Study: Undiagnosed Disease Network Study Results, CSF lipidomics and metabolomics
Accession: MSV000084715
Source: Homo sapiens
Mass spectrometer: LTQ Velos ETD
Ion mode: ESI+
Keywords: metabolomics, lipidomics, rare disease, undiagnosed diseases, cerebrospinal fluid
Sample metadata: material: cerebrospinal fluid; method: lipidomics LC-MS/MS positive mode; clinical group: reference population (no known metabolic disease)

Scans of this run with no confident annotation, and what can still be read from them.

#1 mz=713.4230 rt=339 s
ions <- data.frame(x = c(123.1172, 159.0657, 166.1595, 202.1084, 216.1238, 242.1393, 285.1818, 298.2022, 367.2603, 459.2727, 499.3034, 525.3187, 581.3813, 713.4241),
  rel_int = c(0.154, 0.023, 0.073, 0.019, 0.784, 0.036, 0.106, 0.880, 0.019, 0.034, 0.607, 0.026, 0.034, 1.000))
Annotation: By mass alone: 166.1595 C11H20N+, 123.1172 C9H15+. No confident formula. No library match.

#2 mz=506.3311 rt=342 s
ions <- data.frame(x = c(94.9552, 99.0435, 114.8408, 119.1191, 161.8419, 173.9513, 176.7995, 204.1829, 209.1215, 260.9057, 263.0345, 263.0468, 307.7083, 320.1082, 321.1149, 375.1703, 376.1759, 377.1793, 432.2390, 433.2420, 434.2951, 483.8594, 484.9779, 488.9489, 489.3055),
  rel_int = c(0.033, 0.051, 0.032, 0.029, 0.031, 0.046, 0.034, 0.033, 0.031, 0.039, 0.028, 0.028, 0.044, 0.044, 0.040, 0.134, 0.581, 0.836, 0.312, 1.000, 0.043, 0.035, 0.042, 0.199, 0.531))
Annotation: Tentative composition C29H47NO4P+. The selected precursor is its M+2 isotope peak.

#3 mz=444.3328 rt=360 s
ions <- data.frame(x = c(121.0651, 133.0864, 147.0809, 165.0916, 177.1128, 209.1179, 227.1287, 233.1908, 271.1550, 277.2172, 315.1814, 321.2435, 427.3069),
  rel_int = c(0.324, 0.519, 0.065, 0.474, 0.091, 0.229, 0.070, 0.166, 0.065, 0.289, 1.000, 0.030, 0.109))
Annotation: Likely CC(C)(C)CC(C)(C)c1ccc(OCCOCCOCCOCCOCCO)cc1 (C24H42O6, [M+NH4]+). Likely class: Benzene and substituted derivatives.
Possible structures for C24H42O6 [M+NH4]+ (probability): CC(C)(C)CC(C)(C)c1ccc(OCCOCCOCCOCCOCCO)cc1, p=0.71; CCCCCC(C)(C)c1ccc(OCCOCCOCCOCCOCCO)cc1, p=0.04; none of these, p=0.25
Peak formulas, by exact mass: 121.0651 C8H9O+; 147.0809 C10H11O+; 165.0916 C10H13O2+; 209.1179 C12H17O3+; 227.1287 C12H19O4+; 233.1908 C16H25O+ from *CCOc1ccc(C(C)(C)CC(C)(C)C)cc1; 271.1550 C14H23O5+; 315.1814 C16H27O6+ from *c1ccc(OCCOCCOCCOCCOCCO)cc1; 427.3069 C24H43O6+

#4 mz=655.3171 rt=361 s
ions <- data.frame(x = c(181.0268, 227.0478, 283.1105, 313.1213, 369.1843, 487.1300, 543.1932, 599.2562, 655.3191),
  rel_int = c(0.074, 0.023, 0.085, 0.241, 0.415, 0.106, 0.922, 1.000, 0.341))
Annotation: Neutral losses: C4H8 to 599.2562. Candidate ion formulas, none certain: C40H44N2NaO5+ (score 0.18, explains 100%). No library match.

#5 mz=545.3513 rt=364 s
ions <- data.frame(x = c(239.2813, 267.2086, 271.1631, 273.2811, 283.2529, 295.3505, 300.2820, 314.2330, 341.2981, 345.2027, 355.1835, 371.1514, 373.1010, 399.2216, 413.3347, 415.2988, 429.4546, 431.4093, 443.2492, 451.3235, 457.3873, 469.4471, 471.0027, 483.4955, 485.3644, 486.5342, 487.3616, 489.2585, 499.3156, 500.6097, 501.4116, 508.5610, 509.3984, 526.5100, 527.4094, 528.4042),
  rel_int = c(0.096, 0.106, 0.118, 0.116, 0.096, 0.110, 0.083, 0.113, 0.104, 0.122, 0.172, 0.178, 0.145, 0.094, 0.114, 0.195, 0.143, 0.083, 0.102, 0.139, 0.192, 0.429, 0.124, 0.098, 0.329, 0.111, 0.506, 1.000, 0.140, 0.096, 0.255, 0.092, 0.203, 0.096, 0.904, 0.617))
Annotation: Tentative composition C31H50N2O4P+. Another ion of the same compound would help confirm this.

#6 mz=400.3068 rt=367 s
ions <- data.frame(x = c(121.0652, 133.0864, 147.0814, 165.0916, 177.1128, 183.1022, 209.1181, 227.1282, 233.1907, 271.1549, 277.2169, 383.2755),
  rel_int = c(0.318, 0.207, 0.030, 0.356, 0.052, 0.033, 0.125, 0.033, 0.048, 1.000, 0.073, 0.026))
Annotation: Tentatively Triton X-45(n=4), CC(C)(C)CC(C)(C)c1ccc(OCCOCCOCCOCCO)cc1 (C22H38O5, [M+NH4]+).
Possible structures for C22H38O5 [M+NH4]+ (probability): Triton X-45(n=4), CC(C)(C)CC(C)(C)c1ccc(OCCOCCOCCOCCO)cc1, p=0.64; CCCCCC(C)(C)c1ccc(OCCOCCOCCOCCO)cc1, p=0.04; none of these, p=0.32
Peak formulas, by exact mass: 121.0652 C8H9O+; 165.0916 C10H13O2+; 209.1181 C12H17O3+; 271.1549 C14H23O5+

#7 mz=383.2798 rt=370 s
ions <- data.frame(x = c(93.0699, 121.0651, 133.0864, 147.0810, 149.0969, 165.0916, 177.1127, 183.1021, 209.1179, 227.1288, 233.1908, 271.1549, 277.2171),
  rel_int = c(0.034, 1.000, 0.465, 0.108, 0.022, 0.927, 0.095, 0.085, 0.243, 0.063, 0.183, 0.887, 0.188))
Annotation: Likely Triton X-45(n=4), CC(C)(C)CC(C)(C)c1ccc(OCCOCCOCCOCCO)cc1 (C22H38O5, [M+H]+). Likely class: Benzene and substituted derivatives.
Possible structures for C22H38O5 [M+H]+ (probability): Triton X-45(n=4), CC(C)(C)CC(C)(C)c1ccc(OCCOCCOCCOCCO)cc1, p=0.75; none of these, p=0.25
Peak formulas, by exact mass: 121.0651 C8H9O+; 147.0810 C10H11O+; 165.0916 C10H13O2+; 183.1021 C10H15O3+; 209.1179 C12H17O3+; 227.1288 C12H19O4+; 233.1908 C16H25O+ from *CCOc1ccc(C(C)(C)CC(C)(C)C)cc1; 271.1549 C14H23O5+ from *c1ccc(OCCOCCOCCOCCO)cc1; 277.2171 C18H29O2+ from *CCOCCOc1ccc(C(C)(C)CC(C)(C)C)cc1

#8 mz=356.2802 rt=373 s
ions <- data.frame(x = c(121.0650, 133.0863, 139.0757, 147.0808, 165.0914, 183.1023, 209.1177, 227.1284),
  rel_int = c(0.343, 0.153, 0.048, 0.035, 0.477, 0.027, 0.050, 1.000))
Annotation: [M+NH4]+ of C20H34O4; a weak lead is CC(C)(C)CC(C)(C)c1ccc(OCCOCCOCCO)cc1 or something close to it. Likely class: Benzene and substituted derivatives.
Possible structures for C20H34O4 [M+NH4]+ (probability): CC(C)(C)CC(C)(C)c1ccc(OCCOCCOCCO)cc1, p=0.41; CCCCCC(C)(C)c1ccc(OCCOCCOCCO)cc1, p=0.06; none of these, p=0.53
Peak formulas, by exact mass: 121.0650 C8H9O+; 139.0757 C8H11O2+; 165.0914 C10H13O2+; 227.1284 C12H19O4+

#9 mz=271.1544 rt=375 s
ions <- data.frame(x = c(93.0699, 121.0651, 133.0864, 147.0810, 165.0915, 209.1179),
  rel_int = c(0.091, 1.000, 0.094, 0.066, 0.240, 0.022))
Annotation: Likely 2-[2-[2-(2-phenoxyethoxy)ethoxy]ethoxy]ethanol, OCCOCCOCCOCCOc1ccccc1 (C14H22O5, [M+H]+). Likely class: Phenol ethers.
Possible structures for C14H22O5 [M+H]+ (probability): 2-[2-[2-(2-phenoxyethoxy)ethoxy]ethoxy]ethanol, OCCOCCOCCOCCOc1ccccc1, p=0.74; none of these, p=0.26
Peak formulas, by exact mass: 93.0699 C7H9+; 121.0651 C8H9O+ from *CCOc1ccccc1; 133.0864 C6H13O3+ from *CCOCCOCCO; 147.0810 C10H11O+; 165.0915 C10H13O2+ from *CCOCCOc1ccccc1

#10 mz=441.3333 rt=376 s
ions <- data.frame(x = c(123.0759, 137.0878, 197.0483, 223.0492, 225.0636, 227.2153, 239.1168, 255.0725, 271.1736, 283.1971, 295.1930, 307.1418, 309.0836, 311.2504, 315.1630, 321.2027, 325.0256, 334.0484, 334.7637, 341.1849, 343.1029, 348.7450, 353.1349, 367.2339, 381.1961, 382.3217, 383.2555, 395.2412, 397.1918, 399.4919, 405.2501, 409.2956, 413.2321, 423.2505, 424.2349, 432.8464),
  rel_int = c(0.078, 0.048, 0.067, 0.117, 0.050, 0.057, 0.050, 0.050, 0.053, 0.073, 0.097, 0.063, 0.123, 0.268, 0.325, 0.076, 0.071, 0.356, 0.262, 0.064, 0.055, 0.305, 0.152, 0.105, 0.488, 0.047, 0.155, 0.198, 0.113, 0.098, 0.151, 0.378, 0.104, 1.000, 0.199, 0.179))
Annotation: Composition C24H45N2O5+; not identified further. Another ion of the same compound would help confirm this.

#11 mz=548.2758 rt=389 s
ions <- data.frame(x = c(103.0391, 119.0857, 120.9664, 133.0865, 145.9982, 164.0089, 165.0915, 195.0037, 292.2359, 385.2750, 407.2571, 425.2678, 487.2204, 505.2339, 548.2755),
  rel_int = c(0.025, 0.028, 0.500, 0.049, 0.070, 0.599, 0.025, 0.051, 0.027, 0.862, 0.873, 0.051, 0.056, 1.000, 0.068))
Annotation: Tentatively the lipid LPE 22:6 (C27H44NO7P, [M+Na]+).
Peak formulas, by exact mass: 145.9982 C2H6NNaO3P+; 164.0089 C2H8NNaO4P+; 487.2204 C25H37NaO6P+; 505.2339 C25H39NaO7P+; 548.2755 C27H44NNaO7P+ (precursor)

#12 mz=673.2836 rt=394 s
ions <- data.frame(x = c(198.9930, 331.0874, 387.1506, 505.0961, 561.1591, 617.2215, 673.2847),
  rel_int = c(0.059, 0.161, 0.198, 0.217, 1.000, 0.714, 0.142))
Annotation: Neutral losses: C4H8 to 617.2215. Candidate ion formulas, none certain: C35H45O13+ (score 0.28, explains 94%). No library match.

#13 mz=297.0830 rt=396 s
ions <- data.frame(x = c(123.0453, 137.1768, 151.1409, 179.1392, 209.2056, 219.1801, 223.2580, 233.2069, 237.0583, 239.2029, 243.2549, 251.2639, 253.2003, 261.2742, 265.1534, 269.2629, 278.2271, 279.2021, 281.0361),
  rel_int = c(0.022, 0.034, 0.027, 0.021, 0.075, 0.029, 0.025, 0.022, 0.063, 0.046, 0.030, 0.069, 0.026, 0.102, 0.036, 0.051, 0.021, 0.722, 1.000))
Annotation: Likely siloxane background ion. A better scan would help confirm this.

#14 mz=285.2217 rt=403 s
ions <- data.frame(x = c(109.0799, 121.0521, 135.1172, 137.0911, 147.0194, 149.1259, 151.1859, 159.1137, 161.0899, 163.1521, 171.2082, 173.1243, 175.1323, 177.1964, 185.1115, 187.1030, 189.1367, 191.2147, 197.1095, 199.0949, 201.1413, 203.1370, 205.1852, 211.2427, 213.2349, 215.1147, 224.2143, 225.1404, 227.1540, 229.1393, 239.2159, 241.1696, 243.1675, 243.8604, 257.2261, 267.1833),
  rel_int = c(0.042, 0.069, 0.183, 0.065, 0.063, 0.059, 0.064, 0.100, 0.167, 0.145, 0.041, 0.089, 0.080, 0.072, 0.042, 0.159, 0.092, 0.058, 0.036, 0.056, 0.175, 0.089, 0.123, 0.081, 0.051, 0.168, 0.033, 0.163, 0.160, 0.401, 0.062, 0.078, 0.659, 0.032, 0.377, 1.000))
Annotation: Neutral losses: CO to 257.2261. By mass alone: 135.1172 C10H15+. No confident formula. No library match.

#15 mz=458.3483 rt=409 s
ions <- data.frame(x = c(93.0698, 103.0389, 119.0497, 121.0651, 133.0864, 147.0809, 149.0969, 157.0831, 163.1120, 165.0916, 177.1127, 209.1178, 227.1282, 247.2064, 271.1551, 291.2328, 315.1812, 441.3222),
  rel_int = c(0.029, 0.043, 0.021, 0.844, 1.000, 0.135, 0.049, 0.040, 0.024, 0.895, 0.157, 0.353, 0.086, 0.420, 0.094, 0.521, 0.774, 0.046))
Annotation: [M+NH4]+ of C25H44O6; a weak lead is CCCCCCC(C)(C)c1ccc(OCCOCCOCCOCCOCCO)cc1 or something close to it. Likely class: Benzene and substituted derivatives. A better scan would help confirm this.
Possible structures for C25H44O6 [M+NH4]+ (probability): CCCCCCC(C)(C)c1ccc(OCCOCCOCCOCCOCCO)cc1, p=0.39; CCCCCCCCCc1ccc(OCCOCCOCCOCCOCCO)cc1, p=0.10; CCCCCC(C)(CC)c1ccc(OCCOCCOCCOCCOCCO)cc1, p=0.04; CCC(C)CCC(CC)c1ccc(OCCOCCOCCOCCOCCO)cc1, p=0.04; none of these, p=0.43
Peak formulas, by exact mass: 103.0389 C4H7O3+; 121.0651 C8H9O+; 147.0809 C10H11O+; 149.0969 C10H13O+; 165.0916 C10H13O2+; 209.1178 C12H17O3+; 227.1282 C12H19O4+; 247.2064 C17H27O+; 271.1551 C14H23O5+; 315.1812 C16H27O6+; 441.3222 C25H45O6+

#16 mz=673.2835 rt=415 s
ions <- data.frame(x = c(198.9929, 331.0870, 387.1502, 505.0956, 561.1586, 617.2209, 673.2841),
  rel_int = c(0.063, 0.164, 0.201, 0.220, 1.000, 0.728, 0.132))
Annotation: Neutral losses: C4H8 to 617.2209. Candidate ion formulas, none certain: C35H45O13+ (score 0.28, explains 94%). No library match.
